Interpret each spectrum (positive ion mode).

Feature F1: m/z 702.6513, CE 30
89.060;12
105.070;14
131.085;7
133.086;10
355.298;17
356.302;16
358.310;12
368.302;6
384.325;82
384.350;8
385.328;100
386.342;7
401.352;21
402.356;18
No confident formula. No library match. The spectrum may be mixed. It comes off at 18.1 min.

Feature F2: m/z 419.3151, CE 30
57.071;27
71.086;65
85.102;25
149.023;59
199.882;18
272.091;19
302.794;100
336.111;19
C26H43O4+; most likely C26H42O4 as [M+H]+. No structure assigned. Class: Benzene and substituted derivatives. (p = 0.78). It comes off at 18.0 min.
Peak assignments: 57.071 C4H9+ | 71.086 C5H11+ | 85.102 C6H13+ | 149.023 C8H5O3+
Ranked candidates for C26H42O4 [M+H]+: Maxacalcitol, C=C1C(=CC=C2CCCC3(C)C2CCC3C(C)OCCC(C)(C)O)CC(O)CC1O, p=0.30 | Diisononyl phthalate, CC(C)CCCCCCOC(=O)c1ccccc1C(=O)OCCCCCCC(C)C, p=0.06 | Octyl decyl phthalate, CCCCCCCCCCOC(=O)c1ccccc1C(=O)OCCCCCCCC, p=0.04 | other, p=0.60

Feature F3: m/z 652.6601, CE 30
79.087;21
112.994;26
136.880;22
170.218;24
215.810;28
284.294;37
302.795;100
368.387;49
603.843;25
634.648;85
Best ion formula, uncertain: C42H86NO3+. Some main peaks are unassigned, so the spectrum may be mixed. It comes off at 18.2 min.

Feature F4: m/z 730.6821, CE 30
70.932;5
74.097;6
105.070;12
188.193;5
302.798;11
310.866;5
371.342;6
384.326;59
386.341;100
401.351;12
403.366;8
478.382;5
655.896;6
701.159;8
No confident formula. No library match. It comes off at 18.2 min.

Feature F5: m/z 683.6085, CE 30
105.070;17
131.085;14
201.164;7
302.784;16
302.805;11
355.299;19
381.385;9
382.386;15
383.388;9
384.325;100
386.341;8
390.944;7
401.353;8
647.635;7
No confident formula. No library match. It comes off at 18.2 min.

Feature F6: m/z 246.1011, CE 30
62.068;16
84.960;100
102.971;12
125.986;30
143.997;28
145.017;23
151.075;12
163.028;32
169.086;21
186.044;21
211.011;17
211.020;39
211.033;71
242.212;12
Likely calcium adduct ion: CaC9H20NO4+. A better scan would help confirm this. (p = 0.84). It comes off at 18.1 min.

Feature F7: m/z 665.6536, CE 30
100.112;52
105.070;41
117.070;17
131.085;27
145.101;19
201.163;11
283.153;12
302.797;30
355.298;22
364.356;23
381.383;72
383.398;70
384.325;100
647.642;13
Best ion formula, uncertain: C42H85N2O3+. The spectrum may be mixed. It comes off at 18.1 min.

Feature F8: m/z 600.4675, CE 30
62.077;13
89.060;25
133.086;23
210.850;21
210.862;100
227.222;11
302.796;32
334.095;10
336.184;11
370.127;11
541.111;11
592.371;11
Composition C30H66NO10+; not identified further. Some main peaks are unassigned, so the spectrum may be mixed. It comes off at 18.0 min.

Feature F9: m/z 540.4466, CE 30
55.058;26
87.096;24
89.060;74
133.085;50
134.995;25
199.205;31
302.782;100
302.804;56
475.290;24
Best ion formula, uncertain: C28H62NO8+. The call may need more than this one scan. Some main peaks are unassigned, so the spectrum may be mixed. It comes off at 18.2 min.

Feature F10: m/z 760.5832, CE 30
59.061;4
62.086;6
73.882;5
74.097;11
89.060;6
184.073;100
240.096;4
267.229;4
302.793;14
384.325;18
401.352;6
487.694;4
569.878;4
C42H83NO8P+; most likely C42H82NO8P as [M+H]+. No structure assigned. (p = 0.75) The spectrum may be mixed. It comes off at 18.2 min.
Peak assignments: 74.097 C4H12N+ | 184.073 C5H15NO4P+

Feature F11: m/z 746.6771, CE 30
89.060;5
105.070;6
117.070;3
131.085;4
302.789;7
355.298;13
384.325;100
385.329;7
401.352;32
Candidate ion formulas, none certain: C44H93NO5P+ 0.29. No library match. It comes off at 18.1 min.

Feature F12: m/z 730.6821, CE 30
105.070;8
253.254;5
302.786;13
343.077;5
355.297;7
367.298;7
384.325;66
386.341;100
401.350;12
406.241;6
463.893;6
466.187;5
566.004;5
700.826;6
Candidate ion formulas, none certain: C44H93NO4P+ 0.28. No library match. It comes off at 18.0 min.

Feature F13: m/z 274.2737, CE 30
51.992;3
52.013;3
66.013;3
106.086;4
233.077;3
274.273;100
Best ion formula, uncertain: C16H36NO2+. It comes off at 18.1 min.

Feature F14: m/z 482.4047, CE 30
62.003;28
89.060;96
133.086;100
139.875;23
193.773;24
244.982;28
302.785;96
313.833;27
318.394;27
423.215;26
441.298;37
No confident formula. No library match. It comes off at 18.1 min.

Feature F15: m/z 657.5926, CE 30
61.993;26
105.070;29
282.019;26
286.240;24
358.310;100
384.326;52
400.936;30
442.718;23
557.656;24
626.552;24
Precursor loses CH5N to 626.552. Candidate ion formulas, none certain: C42H77N2O3+ 0.38. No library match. It comes off at 18.1 min.

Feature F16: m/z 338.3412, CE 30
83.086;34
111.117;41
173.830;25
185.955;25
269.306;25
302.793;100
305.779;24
No confident formula. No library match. It comes off at 18.1 min.

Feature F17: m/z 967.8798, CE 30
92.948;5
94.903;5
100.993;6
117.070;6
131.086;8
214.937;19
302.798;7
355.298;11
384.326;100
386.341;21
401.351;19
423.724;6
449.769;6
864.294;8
No confident formula. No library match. It comes off at 18.2 min.

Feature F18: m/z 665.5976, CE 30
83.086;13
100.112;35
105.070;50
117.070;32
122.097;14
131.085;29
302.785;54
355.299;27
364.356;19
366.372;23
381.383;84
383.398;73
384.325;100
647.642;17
No confident formula. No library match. It comes off at 18.2 min.

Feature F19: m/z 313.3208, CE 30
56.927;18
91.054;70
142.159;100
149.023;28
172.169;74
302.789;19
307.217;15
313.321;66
C19H41N2O+; most likely C19H40N2O as [M+H]+. No structure assigned. (p = 0.86). It comes off at 18.1 min.
Peak assignments: 91.054 C7H7+ | 142.159 C9H20N+ | 172.169 C10H22NO+ | 313.321 C19H41N2O+ (precursor)

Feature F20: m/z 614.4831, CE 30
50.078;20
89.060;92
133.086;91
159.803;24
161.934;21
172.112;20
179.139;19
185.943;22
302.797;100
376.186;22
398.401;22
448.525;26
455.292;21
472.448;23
C31H68NO10+; most likely C31H64O10 as [M+NH4]+. No structure assigned. It comes off at 18.1 min.

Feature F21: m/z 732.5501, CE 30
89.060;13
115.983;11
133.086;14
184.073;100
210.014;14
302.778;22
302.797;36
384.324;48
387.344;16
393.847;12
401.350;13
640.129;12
No confident formula. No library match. The spectrum may be mixed. It comes off at 18.0 min.

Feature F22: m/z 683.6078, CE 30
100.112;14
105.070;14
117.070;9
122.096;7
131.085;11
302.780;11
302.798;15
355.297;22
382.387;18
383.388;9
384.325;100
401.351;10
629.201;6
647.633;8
No confident formula. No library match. It comes off at 18.0 min.

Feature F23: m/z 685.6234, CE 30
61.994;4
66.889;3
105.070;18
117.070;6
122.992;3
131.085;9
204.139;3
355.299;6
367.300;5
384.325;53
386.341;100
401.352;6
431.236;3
No confident formula. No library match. It comes off at 18.1 min.

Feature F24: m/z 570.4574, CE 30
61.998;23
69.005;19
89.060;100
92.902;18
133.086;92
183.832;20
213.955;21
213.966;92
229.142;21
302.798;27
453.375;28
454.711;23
No confident formula. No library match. It comes off at 18.1 min.

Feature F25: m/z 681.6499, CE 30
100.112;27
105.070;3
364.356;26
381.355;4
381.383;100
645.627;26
Composition C42H85N2O4+; not identified further. It comes off at 18.0 min.

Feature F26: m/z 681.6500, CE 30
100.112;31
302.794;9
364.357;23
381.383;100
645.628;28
Composition C42H85N2O4+; not identified further. It comes off at 18.1 min.

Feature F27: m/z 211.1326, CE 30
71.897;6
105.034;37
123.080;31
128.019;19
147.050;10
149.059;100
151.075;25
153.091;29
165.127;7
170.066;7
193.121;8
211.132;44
C12H19O3+; most likely C12H18O3 as [M+H]+. No structure assigned. (p = 0.89). It comes off at 18.2 min.
Peak assignments: 105.034 C7H5O+ | 123.080 C8H11O+ | 149.059 C9H9O2+ | 151.075 C9H11O2+ | 153.091 C9H13O2+ | 165.127 C11H17O+ | 211.132 C12H19O3+ (precursor)

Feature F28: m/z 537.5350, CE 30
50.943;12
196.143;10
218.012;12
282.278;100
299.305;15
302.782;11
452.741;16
Best ion formula, uncertain: C34H69N2O2+. A better scan would help confirm this. It comes off at 18.1 min.

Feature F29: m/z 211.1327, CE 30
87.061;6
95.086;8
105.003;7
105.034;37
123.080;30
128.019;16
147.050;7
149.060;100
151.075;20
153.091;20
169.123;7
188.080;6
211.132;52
C12H19O3+; most likely C12H18O3 as [M+H]+. No structure assigned. (p = 0.88) The spectrum may be mixed. It comes off at 18.0 min.
Peak assignments: 95.086 C7H11+ | 105.034 C7H5O+ | 123.080 C8H11O+ | 149.060 C9H9O2+ | 151.075 C9H11O2+ | 153.091 C9H13O2+ | 169.123 C10H17O2+ | 211.132 C12H19O3+ (precursor)

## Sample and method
MS platform: Thermo Q Exactive HF-X Orbitrap
Study design: Hep3B liver cells expressing wild type or I148M mutant PNPLA3 were grown with or without oleic acid to study effects on the cellular lipidome. The design crosses genotype with oleic acid supplementation, with three biological replicates and technical injections each.
Sample: run type: pooled QC; method: data-dependent MS2, positive mode; material: Hep3B Cells; chromatography: Reversed phase; Thermo Accucore C30 (150 x 2.1mm,2.6um)
Project: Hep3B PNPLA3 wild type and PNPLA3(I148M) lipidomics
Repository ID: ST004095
